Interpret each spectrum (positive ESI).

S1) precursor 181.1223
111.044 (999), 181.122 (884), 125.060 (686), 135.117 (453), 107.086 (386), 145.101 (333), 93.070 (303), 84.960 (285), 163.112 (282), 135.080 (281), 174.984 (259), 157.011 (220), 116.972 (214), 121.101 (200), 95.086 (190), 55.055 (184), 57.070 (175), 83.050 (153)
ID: By mass alone: 163.112 C11H15O+, 135.080 C9H11O+, 125.060 C7H9O2+, 111.044 C6H7O2+, 107.086 C8H11+, 95.086 C7H11+, 93.070 C7H9+, 83.050 C5H7O+, 57.070 C4H9+, 55.055 C4H7+. Formula: undetermined. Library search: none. RT 174 s.

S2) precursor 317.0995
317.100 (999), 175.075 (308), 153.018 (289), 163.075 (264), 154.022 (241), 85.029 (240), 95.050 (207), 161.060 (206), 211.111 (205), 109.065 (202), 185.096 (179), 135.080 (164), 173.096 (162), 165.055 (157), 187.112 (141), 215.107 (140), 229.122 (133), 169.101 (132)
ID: By mass alone: 135.080 C9H11O+, 109.065 C7H9O+, 95.050 C6H7O+, 85.029 C4H5O2+. Formula: undetermined. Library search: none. RT 131 s.

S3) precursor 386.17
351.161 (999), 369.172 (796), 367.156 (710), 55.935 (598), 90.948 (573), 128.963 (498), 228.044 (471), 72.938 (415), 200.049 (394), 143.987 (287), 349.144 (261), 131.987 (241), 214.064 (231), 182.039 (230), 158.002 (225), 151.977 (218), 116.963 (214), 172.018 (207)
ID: Likely iron adduct ion: FeC13H34N2O7+. Estimated probability 0.80. RT 208 s.

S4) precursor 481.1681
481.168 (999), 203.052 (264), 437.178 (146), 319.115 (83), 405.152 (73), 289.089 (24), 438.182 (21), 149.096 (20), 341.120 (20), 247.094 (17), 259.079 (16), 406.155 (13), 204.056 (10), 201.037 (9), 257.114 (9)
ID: By mass alone: 149.096 C10H13O+. Formula: undetermined. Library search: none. RT 126 s.

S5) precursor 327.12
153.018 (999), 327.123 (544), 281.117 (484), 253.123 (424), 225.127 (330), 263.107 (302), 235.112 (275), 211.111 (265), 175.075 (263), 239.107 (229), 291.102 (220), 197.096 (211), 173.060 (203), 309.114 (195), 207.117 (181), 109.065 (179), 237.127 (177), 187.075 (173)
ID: By mass alone: 109.065 C7H9O+. Formula: undetermined. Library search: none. RT 172 s.

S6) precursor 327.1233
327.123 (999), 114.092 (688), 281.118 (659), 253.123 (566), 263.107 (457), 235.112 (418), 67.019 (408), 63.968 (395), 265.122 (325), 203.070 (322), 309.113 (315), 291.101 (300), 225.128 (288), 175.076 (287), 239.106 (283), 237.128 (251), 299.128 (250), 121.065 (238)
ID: By mass alone: 121.065 C8H9O+, 114.092 C6H12NO+. Formula: undetermined. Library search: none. RT 162 s.

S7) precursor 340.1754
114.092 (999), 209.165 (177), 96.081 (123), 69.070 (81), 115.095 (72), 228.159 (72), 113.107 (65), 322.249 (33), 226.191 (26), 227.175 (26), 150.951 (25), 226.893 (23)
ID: By mass alone: 114.092 C6H12NO+, 113.107 C6H13N2+, 96.081 C6H10N+, 69.070 C5H9+. Formula: undetermined. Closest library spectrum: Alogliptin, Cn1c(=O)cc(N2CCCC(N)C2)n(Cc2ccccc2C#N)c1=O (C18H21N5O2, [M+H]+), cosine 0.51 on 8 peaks; too weak to name it. RT 131 s.

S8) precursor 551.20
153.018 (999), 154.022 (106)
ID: Formula: undetermined. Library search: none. RT 173 s.

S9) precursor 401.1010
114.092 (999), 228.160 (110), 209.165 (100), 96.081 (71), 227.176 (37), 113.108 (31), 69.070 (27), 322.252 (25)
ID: By mass alone: 114.092 C6H12NO+, 96.081 C6H10N+. Formula: undetermined. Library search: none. RT 163 s.

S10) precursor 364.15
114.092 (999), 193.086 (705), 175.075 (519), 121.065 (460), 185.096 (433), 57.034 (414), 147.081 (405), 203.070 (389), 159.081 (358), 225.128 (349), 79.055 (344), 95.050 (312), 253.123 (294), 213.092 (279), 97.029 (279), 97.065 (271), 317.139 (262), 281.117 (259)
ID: By mass alone: 121.065 C8H9O+, 114.092 C6H12NO+, 97.065 C6H9O+, 97.029 C5H5O2+, 95.050 C6H7O+, 57.034 C3H5O+. Formula: undetermined. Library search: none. RT 162 s.

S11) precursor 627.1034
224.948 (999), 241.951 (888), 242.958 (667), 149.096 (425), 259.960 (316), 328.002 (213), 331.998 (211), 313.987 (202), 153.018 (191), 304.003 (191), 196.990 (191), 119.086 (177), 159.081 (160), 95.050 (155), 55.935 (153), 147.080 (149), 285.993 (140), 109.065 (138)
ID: By mass alone: 149.096 C10H13O+, 119.086 C9H11+, 109.065 C7H9O+, 95.050 C6H7O+. Formula: undetermined. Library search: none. RT 169 s.

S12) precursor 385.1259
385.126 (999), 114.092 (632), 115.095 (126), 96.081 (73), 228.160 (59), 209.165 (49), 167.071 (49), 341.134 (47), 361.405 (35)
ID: By mass alone: 114.092 C6H12NO+, 96.081 C6H10N+. Formula: undetermined. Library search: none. RT 162 s.

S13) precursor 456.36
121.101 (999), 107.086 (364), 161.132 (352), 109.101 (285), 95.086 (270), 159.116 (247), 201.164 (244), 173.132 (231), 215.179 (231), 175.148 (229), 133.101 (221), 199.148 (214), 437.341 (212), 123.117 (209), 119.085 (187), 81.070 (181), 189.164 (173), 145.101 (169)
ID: By mass alone: 119.085 C9H11+, 109.101 C8H13+, 107.086 C8H11+, 95.086 C7H11+, 81.070 C6H9+. Formula: undetermined. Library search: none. RT 207 s.

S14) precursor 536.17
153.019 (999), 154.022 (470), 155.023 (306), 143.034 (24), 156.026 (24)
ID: Formula: undetermined. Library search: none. RT 168 s.

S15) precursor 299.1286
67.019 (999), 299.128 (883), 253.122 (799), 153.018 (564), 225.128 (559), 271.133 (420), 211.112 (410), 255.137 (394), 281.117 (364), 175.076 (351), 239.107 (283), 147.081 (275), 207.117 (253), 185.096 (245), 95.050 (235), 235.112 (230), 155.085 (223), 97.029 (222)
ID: By mass alone: 155.085 C12H11+, 95.050 C6H7O+. Formula: undetermined. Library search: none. RT 168 s.

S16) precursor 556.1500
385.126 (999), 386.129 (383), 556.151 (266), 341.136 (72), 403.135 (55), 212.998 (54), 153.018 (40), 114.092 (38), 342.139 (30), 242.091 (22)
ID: Ion C26H28NaO12+, likely [M+Na]+ of C26H28O12; structure open. What was isolated is the M+1 isotope of that ion. Estimated probability 0.85. RT 166 s.

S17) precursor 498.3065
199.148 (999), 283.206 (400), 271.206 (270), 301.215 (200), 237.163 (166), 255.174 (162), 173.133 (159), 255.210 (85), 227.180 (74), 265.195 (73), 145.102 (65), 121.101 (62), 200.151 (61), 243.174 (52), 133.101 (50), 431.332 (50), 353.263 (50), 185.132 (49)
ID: Formula: undetermined. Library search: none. RT 215 s.

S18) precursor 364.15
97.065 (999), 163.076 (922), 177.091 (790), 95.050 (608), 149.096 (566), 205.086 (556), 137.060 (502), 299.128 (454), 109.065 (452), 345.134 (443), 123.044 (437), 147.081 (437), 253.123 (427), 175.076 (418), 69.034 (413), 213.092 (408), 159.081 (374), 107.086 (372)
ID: By mass alone: 149.096 C10H13O+, 137.060 C8H9O2+, 123.044 C7H7O2+, 109.065 C7H9O+, 107.086 C8H11+, 97.065 C6H9O+, 95.050 C6H7O+. Formula: undetermined. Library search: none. RT 126 s.

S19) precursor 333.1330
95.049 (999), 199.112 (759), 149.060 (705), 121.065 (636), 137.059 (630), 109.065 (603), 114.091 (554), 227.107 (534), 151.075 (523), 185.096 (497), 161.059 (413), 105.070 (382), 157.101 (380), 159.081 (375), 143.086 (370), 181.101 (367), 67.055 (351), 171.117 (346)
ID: By mass alone: 171.117 C13H15+, 157.101 C12H13+, 143.086 C11H11+, 121.065 C8H9O+, 114.091 C6H12NO+, 109.065 C7H9O+, 105.070 C8H9+, 95.049 C6H7O+, 67.055 C5H7+. Formula: undetermined. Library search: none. RT 158 s.

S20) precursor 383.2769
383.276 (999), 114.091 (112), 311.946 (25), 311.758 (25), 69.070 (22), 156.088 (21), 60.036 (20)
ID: By mass alone: 114.091 C6H12NO+, 69.070 C5H9+. Formula: undetermined. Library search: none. RT 197 s.

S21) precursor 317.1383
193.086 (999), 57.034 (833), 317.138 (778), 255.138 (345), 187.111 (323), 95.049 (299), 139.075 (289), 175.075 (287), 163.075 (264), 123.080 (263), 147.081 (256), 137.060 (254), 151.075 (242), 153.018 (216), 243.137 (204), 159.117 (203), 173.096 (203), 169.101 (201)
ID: By mass alone: 169.101 C13H13+, 123.080 C8H11O+, 95.049 C6H7O+. Formula: undetermined. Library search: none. RT 171 s.

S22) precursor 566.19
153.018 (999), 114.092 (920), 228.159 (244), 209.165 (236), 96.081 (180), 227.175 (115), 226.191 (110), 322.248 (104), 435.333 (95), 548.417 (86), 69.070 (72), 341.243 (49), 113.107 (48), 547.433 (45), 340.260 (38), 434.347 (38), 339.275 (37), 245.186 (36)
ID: By mass alone: 114.092 C6H12NO+, 96.081 C6H10N+, 69.070 C5H9+. Formula: undetermined. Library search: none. RT 158 s.

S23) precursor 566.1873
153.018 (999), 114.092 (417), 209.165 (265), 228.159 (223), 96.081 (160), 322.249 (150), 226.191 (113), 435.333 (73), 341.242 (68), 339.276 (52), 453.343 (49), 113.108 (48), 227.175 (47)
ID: By mass alone: 114.092 C6H12NO+, 96.081 C6H10N+. Formula: undetermined. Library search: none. RT 130 s.

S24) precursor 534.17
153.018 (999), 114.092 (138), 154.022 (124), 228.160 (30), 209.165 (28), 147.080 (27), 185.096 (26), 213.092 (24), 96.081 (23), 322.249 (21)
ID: By mass alone: 114.092 C6H12NO+. Formula: undetermined. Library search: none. RT 163 s.

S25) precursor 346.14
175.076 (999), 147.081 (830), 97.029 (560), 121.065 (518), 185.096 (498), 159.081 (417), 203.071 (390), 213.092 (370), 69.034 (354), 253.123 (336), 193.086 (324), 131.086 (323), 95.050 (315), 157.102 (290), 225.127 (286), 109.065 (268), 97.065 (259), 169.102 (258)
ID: By mass alone: 169.102 C13H13+, 157.102 C12H13+, 131.086 C10H11+, 121.065 C8H9O+, 109.065 C7H9O+, 97.065 C6H9O+, 97.029 C5H5O2+, 95.050 C6H7O+. Formula: undetermined. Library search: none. RT 168 s.

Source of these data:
Sample origin: Euphorbiaceae
Acquired on: Q-Exactive Plus
Preparation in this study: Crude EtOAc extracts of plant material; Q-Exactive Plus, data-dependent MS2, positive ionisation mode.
Method: Q-Exactive Plus, ddMS2, positive mode
Extract: ethyl acetate
Setting: New Caledonia
Material: plant crude extract
Project: New Caledonian Euphorbiaceae part1
